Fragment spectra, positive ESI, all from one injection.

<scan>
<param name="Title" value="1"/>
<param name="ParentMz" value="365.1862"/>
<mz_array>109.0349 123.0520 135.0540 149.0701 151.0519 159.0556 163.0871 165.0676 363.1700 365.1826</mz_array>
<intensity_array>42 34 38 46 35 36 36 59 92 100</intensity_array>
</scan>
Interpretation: No confident formula. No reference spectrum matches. It comes off at 47 s.

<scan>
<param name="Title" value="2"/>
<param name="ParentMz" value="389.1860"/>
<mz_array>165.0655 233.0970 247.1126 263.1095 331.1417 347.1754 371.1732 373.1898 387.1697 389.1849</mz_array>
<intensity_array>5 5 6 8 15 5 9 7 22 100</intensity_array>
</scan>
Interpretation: Neutral losses: C2H2O to 347.1754. No confident formula. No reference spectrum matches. It comes off at 71 s.

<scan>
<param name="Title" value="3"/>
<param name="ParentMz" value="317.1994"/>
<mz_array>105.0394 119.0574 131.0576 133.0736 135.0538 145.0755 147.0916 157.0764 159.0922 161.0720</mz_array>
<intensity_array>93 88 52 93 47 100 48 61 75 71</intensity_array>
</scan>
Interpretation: Fragments with one fitting formula: 159.0922 C10H11N2+, 157.0764 C10H9N2+, 147.0916 C9H11N2+, 145.0755 C9H9N2+. Possible markers: 159.0922 (tryptophan immonium). No confident formula. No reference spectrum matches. It comes off at 42 s.

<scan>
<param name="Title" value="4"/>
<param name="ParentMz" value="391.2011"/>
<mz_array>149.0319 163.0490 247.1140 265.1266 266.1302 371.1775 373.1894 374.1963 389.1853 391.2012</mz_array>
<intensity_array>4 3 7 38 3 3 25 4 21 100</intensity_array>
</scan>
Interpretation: Tentative composition C24H27N2O3+. It comes off at 56 s.

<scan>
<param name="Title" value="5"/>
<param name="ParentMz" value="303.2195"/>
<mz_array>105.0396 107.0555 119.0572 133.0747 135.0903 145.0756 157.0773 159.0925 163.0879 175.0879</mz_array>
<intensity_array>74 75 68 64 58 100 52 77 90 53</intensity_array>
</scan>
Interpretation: Fragments with one fitting formula: 145.0756 C9H9N2+. No confident formula. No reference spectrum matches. It comes off at 46 s.

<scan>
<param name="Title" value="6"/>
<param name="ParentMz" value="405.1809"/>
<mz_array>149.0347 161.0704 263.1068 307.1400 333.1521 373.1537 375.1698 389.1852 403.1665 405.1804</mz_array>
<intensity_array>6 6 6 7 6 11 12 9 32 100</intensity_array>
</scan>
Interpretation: Neutral losses: CH2O to 375.1698, CH4O to 373.1537. Ranked ion formulas (unconfirmed): C24H25N2O4+ 0.28. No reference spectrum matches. It comes off at 63 s.

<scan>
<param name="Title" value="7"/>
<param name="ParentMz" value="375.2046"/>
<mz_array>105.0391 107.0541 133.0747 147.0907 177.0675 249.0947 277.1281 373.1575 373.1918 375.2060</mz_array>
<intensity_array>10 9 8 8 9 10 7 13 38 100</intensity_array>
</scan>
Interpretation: No confident formula. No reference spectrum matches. It comes off at 49 s.

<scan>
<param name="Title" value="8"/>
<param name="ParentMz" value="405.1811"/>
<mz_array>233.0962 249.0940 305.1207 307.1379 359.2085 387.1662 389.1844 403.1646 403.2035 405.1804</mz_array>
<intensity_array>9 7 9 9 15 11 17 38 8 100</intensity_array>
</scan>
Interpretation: No confident formula. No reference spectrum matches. It comes off at 64 s.

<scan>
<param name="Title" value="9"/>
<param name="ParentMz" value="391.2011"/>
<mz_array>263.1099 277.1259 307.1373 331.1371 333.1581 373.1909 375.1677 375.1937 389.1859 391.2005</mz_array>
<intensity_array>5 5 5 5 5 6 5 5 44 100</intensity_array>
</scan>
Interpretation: Neutral losses: H2O to 373.1909. No confident formula. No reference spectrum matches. It comes off at 42 s.

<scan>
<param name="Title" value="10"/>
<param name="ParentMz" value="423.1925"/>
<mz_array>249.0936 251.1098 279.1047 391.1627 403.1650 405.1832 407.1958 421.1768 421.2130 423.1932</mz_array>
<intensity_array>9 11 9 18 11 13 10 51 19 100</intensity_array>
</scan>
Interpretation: Tentative composition C24H27N2O5+. A better scan would help confirm this. It comes off at 35 s.

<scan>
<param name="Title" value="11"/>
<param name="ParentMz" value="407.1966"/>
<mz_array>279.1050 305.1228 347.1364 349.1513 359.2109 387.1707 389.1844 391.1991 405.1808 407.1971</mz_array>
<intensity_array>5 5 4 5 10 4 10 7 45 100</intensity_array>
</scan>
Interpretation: Neutral losses: H2O to 389.1844. Ranked ion formulas (unconfirmed): C16H31N4O6S+ 0.11. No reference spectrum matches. It comes off at 43 s.

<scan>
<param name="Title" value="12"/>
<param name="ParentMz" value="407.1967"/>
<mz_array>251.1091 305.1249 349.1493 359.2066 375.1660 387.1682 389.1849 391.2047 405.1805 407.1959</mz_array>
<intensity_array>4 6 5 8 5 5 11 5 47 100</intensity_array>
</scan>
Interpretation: Neutral losses: H2O to 389.1849. No confident formula. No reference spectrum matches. It comes off at 42 s.

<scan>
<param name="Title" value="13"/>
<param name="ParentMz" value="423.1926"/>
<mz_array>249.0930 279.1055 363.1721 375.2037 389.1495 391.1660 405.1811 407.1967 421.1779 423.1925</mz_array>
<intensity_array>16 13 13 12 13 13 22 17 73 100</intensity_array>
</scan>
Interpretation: Tentative composition C24H27N2O5+. A better scan would help confirm this. It comes off at 37 s.

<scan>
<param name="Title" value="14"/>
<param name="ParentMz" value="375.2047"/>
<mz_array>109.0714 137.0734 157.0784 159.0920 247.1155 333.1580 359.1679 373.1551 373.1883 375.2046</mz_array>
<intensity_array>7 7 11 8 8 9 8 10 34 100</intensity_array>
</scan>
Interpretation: Neutral losses: C3H6 to 333.1580. Fragments with one fitting formula: 159.0920 C10H11N2+. Possible markers: 159.0920 (tryptophan immonium). No confident formula. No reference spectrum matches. It comes off at 55 s.

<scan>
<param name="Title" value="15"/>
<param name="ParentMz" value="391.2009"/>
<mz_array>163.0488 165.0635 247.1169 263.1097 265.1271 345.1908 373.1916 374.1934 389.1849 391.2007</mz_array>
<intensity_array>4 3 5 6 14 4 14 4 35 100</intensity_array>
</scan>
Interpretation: Tentative composition C24H27N2O3+. It comes off at 59 s.

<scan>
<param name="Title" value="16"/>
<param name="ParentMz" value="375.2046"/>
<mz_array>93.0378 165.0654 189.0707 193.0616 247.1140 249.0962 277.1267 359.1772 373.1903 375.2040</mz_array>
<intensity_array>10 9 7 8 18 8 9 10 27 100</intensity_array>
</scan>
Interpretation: Fragments with one fitting formula: 165.0654 C8H9N2O2+. No confident formula. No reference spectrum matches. It comes off at 57 s.

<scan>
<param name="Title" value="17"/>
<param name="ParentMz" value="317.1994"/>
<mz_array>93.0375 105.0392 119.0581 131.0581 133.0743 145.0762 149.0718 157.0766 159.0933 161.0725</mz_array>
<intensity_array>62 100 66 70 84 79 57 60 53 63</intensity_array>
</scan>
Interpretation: Fragments with one fitting formula: 157.0766 C10H9N2+, 145.0762 C9H9N2+. No confident formula. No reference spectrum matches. It comes off at 44 s.

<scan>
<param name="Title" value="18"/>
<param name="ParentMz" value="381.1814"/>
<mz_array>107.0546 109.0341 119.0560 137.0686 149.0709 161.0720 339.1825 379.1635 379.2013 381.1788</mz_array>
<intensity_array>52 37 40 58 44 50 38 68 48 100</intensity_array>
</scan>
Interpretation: Likely formula C22H24N2O4 ([M+H]+, ion C22H25N2O4+). It comes off at 36 s.

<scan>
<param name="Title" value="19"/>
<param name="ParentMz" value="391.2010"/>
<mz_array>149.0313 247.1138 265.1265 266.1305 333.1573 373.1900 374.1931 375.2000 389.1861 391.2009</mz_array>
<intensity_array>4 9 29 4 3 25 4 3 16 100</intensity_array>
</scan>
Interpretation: Tentative composition C24H27N2O3+. It comes off at 55 s.

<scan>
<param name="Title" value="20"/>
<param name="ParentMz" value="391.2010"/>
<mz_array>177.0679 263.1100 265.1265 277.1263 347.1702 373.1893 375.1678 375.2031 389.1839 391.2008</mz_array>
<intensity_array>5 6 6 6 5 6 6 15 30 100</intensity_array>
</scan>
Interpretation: Neutral losses: H2O to 373.1893. Ranked ion formulas (unconfirmed): C22H26F3N2O+ 0.93. The first would be C22H25F3N2O as [M+H]+. Assuming C22H26F3N2O+: fragments: 375.1678 C21H22F3N2O+, 373.1893 C22H24F3N2+. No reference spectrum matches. It comes off at 39 s.

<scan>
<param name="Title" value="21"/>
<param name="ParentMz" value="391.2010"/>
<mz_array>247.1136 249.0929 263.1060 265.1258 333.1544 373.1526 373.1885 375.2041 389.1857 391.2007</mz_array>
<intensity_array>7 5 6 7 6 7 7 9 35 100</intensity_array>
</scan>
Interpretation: Neutral losses: H2O to 373.1885. No confident formula. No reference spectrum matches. It comes off at 35 s.

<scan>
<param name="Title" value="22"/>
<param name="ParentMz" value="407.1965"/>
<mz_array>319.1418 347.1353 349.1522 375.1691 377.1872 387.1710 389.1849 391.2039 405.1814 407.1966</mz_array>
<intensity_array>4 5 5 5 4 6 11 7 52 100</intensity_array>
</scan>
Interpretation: Neutral losses: H2O to 389.1849. Ranked ion formulas (unconfirmed): C24H27N2O4+ 0.63; C16H31N4O6S+ 0.13. The first would be C24H26N2O4 as [M+H]+. Assuming C24H27N2O4+: fragments: 389.1849 C24H25N2O3+, 377.1872 C23H25N2O3+, 375.1691 C23H23N2O3+. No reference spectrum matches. It comes off at 40 s.

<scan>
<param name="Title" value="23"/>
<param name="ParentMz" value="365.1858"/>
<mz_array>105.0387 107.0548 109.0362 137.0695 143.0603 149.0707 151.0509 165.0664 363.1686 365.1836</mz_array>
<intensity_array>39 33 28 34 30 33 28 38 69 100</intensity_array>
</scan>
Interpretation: Fragments with one fitting formula: 143.0603 C9H7N2+. No confident formula. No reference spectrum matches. It comes off at 49 s.

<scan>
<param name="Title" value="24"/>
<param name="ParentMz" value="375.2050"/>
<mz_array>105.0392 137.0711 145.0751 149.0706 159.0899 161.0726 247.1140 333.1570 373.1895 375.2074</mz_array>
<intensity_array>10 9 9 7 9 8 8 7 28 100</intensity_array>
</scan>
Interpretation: Neutral losses: C3H6 to 333.1570. Fragments with one fitting formula: 137.0711 C7H9N2O+. No confident formula. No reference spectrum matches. It comes off at 44 s.

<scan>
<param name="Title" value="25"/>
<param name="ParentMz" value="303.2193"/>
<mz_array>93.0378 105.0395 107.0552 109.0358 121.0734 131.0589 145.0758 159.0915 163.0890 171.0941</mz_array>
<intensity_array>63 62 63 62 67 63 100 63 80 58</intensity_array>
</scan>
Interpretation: Fragments with one fitting formula: 159.0915 C10H11N2+, 145.0758 C9H9N2+. Possible markers: 159.0915 (tryptophan immonium). No confident formula. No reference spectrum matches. It comes off at 52 s.

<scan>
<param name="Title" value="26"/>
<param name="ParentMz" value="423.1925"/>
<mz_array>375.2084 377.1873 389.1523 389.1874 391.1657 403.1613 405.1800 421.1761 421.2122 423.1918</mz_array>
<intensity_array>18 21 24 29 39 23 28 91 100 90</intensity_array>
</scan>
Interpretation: Tentative composition C24H27N2O5+. It comes off at 57 s.

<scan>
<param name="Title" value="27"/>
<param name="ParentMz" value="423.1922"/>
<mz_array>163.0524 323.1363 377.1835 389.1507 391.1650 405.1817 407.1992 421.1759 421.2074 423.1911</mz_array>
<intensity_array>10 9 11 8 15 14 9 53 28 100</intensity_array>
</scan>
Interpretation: Tentative composition C24H27N2O5+. It comes off at 41 s.

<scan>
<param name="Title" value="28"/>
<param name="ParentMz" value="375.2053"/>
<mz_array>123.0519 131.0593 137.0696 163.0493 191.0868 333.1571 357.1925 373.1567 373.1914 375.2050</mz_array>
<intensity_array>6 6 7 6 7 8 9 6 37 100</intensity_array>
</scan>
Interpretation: Neutral losses: C3H6 to 333.1571. No confident formula. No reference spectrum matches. It comes off at 51 s.

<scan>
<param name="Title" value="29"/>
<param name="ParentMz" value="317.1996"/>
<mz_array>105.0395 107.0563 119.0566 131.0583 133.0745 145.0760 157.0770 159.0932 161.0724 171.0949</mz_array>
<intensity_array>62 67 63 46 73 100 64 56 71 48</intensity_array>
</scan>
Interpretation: Fragments with one fitting formula: 145.0760 C9H9N2+. No confident formula. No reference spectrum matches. It comes off at 41 s.

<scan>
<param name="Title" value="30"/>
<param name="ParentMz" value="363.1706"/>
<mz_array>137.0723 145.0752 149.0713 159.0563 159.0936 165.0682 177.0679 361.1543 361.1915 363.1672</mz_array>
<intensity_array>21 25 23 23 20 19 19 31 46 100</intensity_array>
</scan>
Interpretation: No confident formula. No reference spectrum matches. It comes off at 62 s.

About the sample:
Organism or sample type: Sarcophyton glaucum
Mass spectrometer: maXis
Method: C18 reverse phase, ESI positive, maXis
Setting: marine, 5-30 m depth
Extract: dichloromethane-methanol (1:1)
Material: soft coral, dried
Title: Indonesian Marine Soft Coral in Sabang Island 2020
